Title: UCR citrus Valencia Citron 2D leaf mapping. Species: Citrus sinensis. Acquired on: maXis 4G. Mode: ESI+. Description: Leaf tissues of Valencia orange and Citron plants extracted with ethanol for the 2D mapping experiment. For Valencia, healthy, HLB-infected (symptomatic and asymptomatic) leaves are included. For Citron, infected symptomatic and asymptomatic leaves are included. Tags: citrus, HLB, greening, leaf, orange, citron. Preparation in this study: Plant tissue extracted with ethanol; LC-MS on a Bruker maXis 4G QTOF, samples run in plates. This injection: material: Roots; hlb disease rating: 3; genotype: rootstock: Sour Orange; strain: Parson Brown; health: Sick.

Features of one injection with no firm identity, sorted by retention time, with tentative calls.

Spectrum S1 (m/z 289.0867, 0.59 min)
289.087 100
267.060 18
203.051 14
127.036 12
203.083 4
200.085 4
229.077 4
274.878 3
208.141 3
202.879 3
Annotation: Ion formula C10H18NaO8+; adduct and structure open. This scan alone may not settle the call.

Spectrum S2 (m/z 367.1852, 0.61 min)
367.185 100 C18H27N2O6+ (precursor)
160.074 18 C10H10NO+
322.127 9 C16H20NO6+ loss of C2H7N
161.077 3
365.103 2
323.132 1
322.028 1
321.030 1
322.058 1
132.084 1
Annotation: Best ion formula, uncertain: C18H27N2O6+. This scan alone may not settle the call.
Candidates for C18H26N2O6 [M+H]+, with the chance of each: 0.10 CN(C)CCc1c[nH]c2ccc(OC3OC(CO)C(O)C(O)C3O)cc12 | 0.90 none of these

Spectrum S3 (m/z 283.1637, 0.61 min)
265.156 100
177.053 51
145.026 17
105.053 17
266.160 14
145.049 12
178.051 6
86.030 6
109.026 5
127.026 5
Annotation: Ion C14H23N2O4+, likely [M+H]+ of C14H22N2O4; structure open.

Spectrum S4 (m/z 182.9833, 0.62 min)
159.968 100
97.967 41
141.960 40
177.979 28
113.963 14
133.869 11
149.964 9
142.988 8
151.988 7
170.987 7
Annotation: Reads as inorganic or metal-containing ion.

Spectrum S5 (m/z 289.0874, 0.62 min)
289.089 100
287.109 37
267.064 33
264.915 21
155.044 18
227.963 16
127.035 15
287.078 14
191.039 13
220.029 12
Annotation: Ion formula C10H18NaO8+; adduct and structure open. This scan alone may not settle the call. Some main peaks are unassigned, so the spectrum may be mixed.

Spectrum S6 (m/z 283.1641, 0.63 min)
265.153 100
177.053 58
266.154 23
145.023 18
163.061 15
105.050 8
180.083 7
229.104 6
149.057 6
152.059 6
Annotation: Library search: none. Formula candidates: C14H23N2O4+, score 0.80. The first would be C14H22N2O4 as [M+H]+. Under C14H23N2O4+: peaks explained: 265.153 C14H21N2O3+, 145.023 C4H5N2O4+.

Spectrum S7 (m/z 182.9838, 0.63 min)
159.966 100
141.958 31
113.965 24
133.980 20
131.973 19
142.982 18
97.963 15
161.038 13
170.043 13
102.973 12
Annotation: Reads as inorganic or metal-containing ion. This scan alone may not settle the call.

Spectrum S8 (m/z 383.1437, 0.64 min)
383.142 100 C17H23N2O8+ (precursor)
203.081 53 C11H11N2O2+
263.107 30
175.086 28 C10H11N2O+
160.075 27 C10H10NO+
130.062 25
381.205 22
245.089 22 C13H13N2O3+
158.061 19
199.088 17
Annotation: Ion C17H23N2O8+, likely [M+H]+ of C17H22N2O8; structure open. This scan alone may not settle the call.

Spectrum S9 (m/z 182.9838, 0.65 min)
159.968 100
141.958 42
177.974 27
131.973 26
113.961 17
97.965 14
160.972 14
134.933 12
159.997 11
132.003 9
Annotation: Reads as inorganic or metal-containing ion.

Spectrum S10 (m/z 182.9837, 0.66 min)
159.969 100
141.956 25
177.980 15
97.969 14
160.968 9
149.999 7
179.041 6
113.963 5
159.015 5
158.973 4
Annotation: Reads as inorganic or metal-containing ion.

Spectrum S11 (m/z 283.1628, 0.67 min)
265.154 100 C14H21N2O3+ loss of H2O
177.054 95
145.028 23 C9H5O2+
115.084 21 C5H11N2O+
266.160 18
178.060 17
145.050 14
85.061 11
114.088 11
163.057 10
Annotation: Ion C14H23N2O4+, likely [M+H]+ of C14H22N2O4; structure open.
Candidates for C14H22N2O4 [M+H]+, with the chance of each: 0.19 COc1cc(C(O)CC(=O)NCCCCN)ccc1O (in silico) | 0.03 COC1=CC(O)(CCC(=O)NCCCCN)C=CC1=O (in silico) | 0.78 none of these

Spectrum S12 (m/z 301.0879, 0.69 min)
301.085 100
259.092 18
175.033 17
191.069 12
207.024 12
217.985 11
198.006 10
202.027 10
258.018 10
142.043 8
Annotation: Ion formula C11H18NaO8+; adduct and structure open. Another ion of the same compound would help confirm this.

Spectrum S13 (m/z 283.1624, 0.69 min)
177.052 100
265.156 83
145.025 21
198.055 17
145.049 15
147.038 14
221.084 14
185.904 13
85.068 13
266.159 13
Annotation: Best ion formula, uncertain: C14H23N2O4+. This scan alone may not settle the call.

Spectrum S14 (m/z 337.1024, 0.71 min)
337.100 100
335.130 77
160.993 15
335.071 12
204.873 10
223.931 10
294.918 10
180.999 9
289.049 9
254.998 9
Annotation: Best ion formula, uncertain: C16H21N2O2S2+. This scan alone may not settle the call.

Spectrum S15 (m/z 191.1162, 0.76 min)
160.074 100 C10H10NO+ loss of CH5N
191.117 19 C11H15N2O+ (precursor)
148.073 14
161.081 7
84.961 6
149.078 6
98.991 4
144.961 4
162.005 4
159.071 4
Annotation: Ion C11H15N2O+, likely [M+H]+ of C11H14N2O; structure open. Likely class: Indoles and derivatives. This scan alone may not settle the call.
Candidates for C11H14N2O [M+H]+, with the chance of each: 0.20 N-Methylserotonin, CNCCc1c[nH]c2ccc(O)cc12 | 0.06 Norpsilocin, CNCCc1c[nH]c2cccc(O)c12 | 0.04 alline, CN1CCC2(O)c3ccccc3NC12 | 0.70 none of these

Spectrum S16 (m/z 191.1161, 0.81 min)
160.075 100 C10H10NO+ loss of CH5N
191.114 34 C11H15N2O+ (precursor)
161.079 22
148.075 21 C9H10NO+ loss of C2H5N
117.063 6
133.037 6
169.039 6
132.074 4
133.103 4
121.963 4
Annotation: Ion C11H15N2O+, likely [M+H]+ of C11H14N2O; structure open. Likely class: Indoles and derivatives. This scan alone may not settle the call.
Candidates for C11H14N2O [M+H]+, with the chance of each: 0.20 N-Methylserotonin, CNCCc1c[nH]c2ccc(O)cc12 | 0.06 Norpsilocin, CNCCc1c[nH]c2cccc(O)c12 | 0.04 alline, CN1CCC2(O)c3ccccc3NC12 | 0.70 none of these

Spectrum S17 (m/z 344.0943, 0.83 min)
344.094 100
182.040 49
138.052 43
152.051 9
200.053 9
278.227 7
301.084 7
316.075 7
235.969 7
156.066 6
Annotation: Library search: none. Formula: undetermined. Precursor loses HNCO to 301.084, C6H10O5 to 182.040.

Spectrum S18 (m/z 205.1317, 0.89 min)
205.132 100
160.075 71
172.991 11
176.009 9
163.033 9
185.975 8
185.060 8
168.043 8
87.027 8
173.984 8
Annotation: Ion formula C12H17N2O+; adduct and structure open. This scan alone may not settle the call.

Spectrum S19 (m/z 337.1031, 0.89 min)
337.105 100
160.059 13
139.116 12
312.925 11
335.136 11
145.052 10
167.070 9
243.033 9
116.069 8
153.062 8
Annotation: Best ion formula, uncertain: C18H18NaO5+. Another ion of the same compound would help confirm this.

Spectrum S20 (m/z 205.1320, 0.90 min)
205.130 100 C12H17N2O+ (precursor)
160.075 65 C10H10NO+ loss of C2H7N
182.010 5
161.077 5
159.058 4
187.130 3
186.951 3
121.937 3
131.070 3
197.010 2
Annotation: Ion C12H17N2O+, likely [M+H]+ of C12H16N2O; structure open. Likely class: Indoles and derivatives. This scan alone may not settle the call.
Candidates for C12H16N2O [M+H]+, with the chance of each: 0.26 Bufotenine, CN(C)CCc1c[nH]c2ccc(O)cc12 | 0.08 Psilocin, CN(C)CCc1c[nH]c2cccc(O)c12 | 0.66 none of these

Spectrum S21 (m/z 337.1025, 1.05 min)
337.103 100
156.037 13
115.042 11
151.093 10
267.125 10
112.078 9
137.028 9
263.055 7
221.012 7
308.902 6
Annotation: Best ion formula, uncertain: C18H18NaO5+. Another ion of the same compound would help confirm this.

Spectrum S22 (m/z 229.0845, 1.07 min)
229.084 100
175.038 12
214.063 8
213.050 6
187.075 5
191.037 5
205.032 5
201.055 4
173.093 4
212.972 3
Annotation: Ion formula C14H13O3+; adduct and structure open. This scan alone may not settle the call.

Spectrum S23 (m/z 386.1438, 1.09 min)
386.143 100 C17H24NO9+ (precursor)
121.064 76 C8H9O+
138.090 14 C8H12NO+
127.038 7 C6H7O3+
336.054 7
373.048 6
159.030 5
300.142 4 C14H22NO6+ loss of C3H2O3
349.050 4
187.064 4
Annotation: Ion C17H24NO9+, likely [M+H]+ of C17H23NO9; structure open. This scan alone may not settle the call.
Candidates for C17H23NO9 [M+H]+, with the chance of each: 0.17 NCCc1ccc(OC2OC(COC(=O)CC(=O)O)C(O)C(O)C2O)cc1 (in silico) | 0.83 none of these

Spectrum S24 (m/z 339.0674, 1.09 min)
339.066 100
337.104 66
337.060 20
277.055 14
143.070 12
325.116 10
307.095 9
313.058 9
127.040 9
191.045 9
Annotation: Best ion formula, uncertain: C13H16NaO9+. Another ion of the same compound would help confirm this.

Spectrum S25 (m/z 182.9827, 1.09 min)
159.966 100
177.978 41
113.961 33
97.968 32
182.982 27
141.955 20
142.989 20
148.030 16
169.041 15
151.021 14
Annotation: Reads as inorganic or metal-containing ion. This scan alone may not settle the call.

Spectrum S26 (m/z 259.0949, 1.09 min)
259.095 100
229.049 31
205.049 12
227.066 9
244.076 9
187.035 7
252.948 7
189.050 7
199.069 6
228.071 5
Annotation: Best ion formula, uncertain: C15H15O4+.

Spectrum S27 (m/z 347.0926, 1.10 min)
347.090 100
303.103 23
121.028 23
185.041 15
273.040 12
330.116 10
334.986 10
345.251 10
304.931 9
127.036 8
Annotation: Ion formula C12H20NaO10+; adduct and structure open. Another ion of the same compound would help confirm this.

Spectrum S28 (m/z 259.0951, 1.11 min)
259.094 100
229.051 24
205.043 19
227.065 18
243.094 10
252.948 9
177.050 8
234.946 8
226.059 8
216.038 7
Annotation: Ion formula C15H15O4+; adduct and structure open. This scan alone may not settle the call.

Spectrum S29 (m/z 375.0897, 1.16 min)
127.038 100 C6H7O3+
105.030 13
337.055 13
375.090 11 C15H19O11+ (precursor)
328.164 9
362.020 7
81.033 5 C5H5O+
354.868 5
147.047 5
235.056 5 C12H11O5+
Annotation: Ion C15H19O11+, likely [M+H]+ of C15H18O11; structure open. This scan alone may not settle the call.

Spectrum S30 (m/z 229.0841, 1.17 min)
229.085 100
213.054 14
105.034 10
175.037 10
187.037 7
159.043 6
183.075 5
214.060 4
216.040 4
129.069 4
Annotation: Ion formula C14H13O3+; adduct and structure open. This scan alone may not settle the call.

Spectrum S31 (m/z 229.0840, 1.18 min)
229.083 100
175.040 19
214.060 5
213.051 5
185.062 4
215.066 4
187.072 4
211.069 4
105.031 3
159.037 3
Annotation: Ion formula C14H13O3+; adduct and structure open. This scan alone may not settle the call.

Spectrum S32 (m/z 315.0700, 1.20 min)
105.032 100 C7H5O+
123.041 17 C7H7O2+
147.027 13 C5H7O5+
297.055 11
195.056 10
106.037 10
251.054 4 C12H11O6+ loss of CH2O2 + H2O
129.022 4
149.057 4
101.025 3
Annotation: Best ion formula, uncertain: C13H15O9+. Another ion of the same compound would help confirm this.

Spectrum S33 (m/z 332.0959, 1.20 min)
105.033 100 C7H5O+
297.062 66
149.056 23
315.067 17 C13H15O9+ loss of NH3
123.040 15
129.018 14 C5H5O4+
298.058 13
171.063 11 C8H11O4+
269.063 11 C12H13O7+ loss of CH5NO2
260.066 10
Annotation: Best ion formula, uncertain: C13H18NO9+. This scan alone may not settle the call.

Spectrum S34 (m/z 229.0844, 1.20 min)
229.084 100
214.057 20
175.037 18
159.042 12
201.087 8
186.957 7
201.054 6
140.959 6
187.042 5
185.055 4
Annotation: Ion formula C14H13O3+; adduct and structure open. This scan alone may not settle the call.
